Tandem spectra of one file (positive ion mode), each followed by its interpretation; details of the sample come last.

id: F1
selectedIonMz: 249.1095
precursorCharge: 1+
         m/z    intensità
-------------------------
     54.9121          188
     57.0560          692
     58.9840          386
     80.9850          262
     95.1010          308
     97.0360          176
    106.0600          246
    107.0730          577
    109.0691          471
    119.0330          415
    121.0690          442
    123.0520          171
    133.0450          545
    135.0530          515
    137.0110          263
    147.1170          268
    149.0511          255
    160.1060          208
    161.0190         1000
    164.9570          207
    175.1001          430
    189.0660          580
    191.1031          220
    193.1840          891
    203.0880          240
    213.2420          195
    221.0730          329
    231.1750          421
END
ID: Tentative composition C12H18NaO4+. This ion alone may not settle the call. Much of the strong signal is not assigned to this ion. Retention 578 s.

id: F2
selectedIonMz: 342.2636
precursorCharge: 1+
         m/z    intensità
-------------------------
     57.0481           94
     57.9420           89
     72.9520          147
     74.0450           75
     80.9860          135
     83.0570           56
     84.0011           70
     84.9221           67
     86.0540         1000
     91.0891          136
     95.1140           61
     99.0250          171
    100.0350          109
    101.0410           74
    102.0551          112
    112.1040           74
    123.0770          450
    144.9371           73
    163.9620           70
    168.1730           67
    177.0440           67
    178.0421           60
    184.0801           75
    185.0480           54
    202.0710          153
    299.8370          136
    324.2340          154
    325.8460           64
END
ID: Composition C19H36NO4+; not identified further. This scan alone may not settle the call. Much of the strong signal is not assigned to this ion. Retention 577 s.

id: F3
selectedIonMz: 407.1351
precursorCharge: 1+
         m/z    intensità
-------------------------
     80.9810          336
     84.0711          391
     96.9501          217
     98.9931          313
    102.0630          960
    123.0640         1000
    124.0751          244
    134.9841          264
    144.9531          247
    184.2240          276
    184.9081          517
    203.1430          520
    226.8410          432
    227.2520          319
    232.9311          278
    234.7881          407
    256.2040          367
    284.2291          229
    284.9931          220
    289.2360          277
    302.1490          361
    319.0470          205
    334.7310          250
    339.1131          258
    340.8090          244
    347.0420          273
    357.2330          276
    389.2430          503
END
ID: No formula scored well. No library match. Retention 573 s.

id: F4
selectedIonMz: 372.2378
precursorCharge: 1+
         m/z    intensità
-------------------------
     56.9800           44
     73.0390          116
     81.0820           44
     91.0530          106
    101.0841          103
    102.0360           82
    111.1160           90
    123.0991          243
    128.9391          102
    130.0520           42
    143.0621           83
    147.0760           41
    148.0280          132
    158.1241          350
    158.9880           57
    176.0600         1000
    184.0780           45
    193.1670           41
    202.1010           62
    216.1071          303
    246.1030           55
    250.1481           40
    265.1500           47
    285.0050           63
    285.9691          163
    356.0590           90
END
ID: No formula scored well. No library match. Retention 576 s.

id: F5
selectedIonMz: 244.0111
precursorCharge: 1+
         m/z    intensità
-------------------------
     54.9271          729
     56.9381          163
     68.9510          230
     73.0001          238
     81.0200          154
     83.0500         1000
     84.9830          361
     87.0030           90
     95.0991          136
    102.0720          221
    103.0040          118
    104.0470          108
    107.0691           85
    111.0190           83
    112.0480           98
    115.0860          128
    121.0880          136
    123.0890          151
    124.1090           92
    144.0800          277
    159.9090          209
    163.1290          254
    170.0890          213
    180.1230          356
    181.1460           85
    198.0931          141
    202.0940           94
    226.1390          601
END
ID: No formula scored well. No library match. Retention 579 s.

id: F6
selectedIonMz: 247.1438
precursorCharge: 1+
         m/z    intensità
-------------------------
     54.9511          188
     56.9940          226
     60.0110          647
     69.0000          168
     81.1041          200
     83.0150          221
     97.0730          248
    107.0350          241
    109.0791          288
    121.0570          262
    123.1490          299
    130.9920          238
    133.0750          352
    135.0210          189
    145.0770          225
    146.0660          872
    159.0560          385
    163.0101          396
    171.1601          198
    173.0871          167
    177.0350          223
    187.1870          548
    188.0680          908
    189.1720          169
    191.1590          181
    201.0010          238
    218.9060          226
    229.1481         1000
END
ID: No formula scored well. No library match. Retention 579 s.

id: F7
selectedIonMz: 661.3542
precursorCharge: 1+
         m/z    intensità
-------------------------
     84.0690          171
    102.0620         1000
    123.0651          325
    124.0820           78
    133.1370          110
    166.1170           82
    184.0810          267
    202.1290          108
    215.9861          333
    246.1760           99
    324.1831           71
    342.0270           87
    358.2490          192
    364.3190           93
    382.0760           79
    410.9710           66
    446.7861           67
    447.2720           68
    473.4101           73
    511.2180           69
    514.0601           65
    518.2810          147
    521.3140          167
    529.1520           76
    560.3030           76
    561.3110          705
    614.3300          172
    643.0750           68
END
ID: No formula scored well. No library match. Retention 577 s.

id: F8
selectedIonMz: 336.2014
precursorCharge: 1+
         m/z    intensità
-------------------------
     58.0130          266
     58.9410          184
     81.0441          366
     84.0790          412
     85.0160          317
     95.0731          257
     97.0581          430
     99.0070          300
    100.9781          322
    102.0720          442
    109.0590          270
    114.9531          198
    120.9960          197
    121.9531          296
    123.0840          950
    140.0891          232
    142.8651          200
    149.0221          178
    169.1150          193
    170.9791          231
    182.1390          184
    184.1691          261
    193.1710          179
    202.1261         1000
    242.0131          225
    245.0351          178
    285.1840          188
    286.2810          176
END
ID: No formula scored well. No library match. Retention 576 s.

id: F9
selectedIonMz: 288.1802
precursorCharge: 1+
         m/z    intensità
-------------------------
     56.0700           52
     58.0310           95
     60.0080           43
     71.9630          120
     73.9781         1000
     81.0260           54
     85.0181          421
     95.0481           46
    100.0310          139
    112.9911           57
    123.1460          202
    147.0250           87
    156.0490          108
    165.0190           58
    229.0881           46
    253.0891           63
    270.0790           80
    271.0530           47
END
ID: Composition C14H26NO5+; not identified further. This scan alone may not settle the call. Much of the strong signal is not assigned to this ion. Retention 577 s.

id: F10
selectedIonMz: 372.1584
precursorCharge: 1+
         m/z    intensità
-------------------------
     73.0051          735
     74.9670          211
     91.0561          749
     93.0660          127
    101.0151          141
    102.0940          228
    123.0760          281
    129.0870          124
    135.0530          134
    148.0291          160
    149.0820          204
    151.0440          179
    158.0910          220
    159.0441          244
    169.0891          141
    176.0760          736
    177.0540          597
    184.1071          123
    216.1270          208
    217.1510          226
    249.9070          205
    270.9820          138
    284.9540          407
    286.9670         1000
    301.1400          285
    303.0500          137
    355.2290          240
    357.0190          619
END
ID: Tentative composition C19H23ClN5O+. Much of the strong signal is not assigned to this ion. Retention 574 s.

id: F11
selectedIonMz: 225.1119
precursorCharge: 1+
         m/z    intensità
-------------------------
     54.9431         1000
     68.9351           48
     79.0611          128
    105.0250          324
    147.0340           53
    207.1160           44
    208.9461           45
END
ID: Composition C12H17O4+; not identified further. This scan alone may not settle the call. Retention 576 s.

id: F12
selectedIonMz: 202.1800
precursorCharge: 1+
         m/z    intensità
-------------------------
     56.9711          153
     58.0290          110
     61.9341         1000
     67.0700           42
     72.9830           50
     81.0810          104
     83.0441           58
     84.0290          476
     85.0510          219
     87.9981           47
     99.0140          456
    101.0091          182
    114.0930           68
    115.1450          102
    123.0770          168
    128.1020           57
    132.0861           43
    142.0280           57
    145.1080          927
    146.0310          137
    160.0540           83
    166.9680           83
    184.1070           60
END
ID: Tentative composition C11H24NO2+. Much of the strong signal is not assigned to this ion. Retention 578 s.

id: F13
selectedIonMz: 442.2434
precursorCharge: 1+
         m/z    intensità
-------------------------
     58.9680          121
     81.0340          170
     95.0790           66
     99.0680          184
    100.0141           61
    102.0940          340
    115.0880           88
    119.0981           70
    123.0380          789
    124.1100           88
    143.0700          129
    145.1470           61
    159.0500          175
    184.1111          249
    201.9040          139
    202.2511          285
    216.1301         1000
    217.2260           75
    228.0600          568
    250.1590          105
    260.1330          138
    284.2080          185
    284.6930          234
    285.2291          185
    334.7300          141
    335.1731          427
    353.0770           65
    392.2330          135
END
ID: Tentative composition C22H36NO8+. This ion alone may not settle the call. Much of the strong signal is not assigned to this ion. Retention 577 s.

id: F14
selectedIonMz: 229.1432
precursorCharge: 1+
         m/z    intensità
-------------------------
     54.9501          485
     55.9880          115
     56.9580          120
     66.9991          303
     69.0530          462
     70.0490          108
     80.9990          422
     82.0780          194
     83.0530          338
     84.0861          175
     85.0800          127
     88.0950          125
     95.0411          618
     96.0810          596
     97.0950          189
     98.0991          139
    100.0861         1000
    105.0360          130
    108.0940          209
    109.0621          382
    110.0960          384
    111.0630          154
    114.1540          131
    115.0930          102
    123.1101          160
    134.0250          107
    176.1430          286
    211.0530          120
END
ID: No formula scored well. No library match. Retention 578 s.

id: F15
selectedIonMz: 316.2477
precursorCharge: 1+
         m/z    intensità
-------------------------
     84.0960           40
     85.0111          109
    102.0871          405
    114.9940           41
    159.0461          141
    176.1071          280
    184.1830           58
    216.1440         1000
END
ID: Tentative composition C17H34NO4+. This scan alone may not settle the call. Much of the strong signal is not assigned to this ion. Retention 576 s.

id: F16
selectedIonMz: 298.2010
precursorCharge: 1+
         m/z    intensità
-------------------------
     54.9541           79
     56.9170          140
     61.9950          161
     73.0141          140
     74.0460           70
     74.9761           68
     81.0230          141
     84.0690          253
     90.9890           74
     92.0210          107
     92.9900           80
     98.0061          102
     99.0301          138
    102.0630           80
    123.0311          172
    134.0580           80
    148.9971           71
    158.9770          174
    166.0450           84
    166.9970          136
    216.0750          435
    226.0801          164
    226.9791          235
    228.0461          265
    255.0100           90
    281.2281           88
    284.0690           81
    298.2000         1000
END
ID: Tentative composition C16H28NO4+. This ion alone may not settle the call. Much of the strong signal is not assigned to this ion. Retention 577 s.

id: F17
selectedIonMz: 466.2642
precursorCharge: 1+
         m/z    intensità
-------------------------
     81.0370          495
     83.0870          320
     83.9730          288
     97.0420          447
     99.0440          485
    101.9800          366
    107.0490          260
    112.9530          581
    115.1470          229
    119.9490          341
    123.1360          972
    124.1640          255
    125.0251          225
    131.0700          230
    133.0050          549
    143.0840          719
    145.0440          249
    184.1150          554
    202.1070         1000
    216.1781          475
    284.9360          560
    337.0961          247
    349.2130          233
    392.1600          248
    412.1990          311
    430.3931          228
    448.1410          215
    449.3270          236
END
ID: No formula scored well. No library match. Retention 578 s.

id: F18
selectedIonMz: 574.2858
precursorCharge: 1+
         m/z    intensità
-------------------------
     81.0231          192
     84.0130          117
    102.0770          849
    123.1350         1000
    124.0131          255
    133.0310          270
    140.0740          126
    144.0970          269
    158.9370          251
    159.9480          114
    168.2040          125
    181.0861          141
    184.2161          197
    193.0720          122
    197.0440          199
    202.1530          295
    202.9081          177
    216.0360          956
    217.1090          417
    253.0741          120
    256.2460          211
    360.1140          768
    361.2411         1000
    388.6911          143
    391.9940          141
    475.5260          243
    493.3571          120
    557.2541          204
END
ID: Tentative composition C27H44NO12+. This scan alone may not settle the call. Retention 577 s.

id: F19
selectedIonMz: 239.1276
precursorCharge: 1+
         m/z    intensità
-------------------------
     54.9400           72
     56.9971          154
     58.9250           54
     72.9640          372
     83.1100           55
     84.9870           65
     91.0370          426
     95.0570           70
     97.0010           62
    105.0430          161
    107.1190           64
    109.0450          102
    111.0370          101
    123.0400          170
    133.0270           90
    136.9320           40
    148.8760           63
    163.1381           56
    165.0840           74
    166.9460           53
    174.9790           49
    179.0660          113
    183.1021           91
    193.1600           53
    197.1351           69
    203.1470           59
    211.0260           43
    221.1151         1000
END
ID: Tentative composition C13H19O4+. Retention 573 s.

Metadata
Organism: Homo sapiens
MS platform: Orbitrap Eclipse
Study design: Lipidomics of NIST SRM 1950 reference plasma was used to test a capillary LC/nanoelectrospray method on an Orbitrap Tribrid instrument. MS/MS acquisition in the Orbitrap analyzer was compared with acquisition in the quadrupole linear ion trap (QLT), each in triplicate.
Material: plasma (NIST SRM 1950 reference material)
Method: MS/MS in quadrupole linear ion trap
Title: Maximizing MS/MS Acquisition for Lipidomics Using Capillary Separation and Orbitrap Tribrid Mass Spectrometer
Tags: lipidomics, nanoLC, tribrid instrument
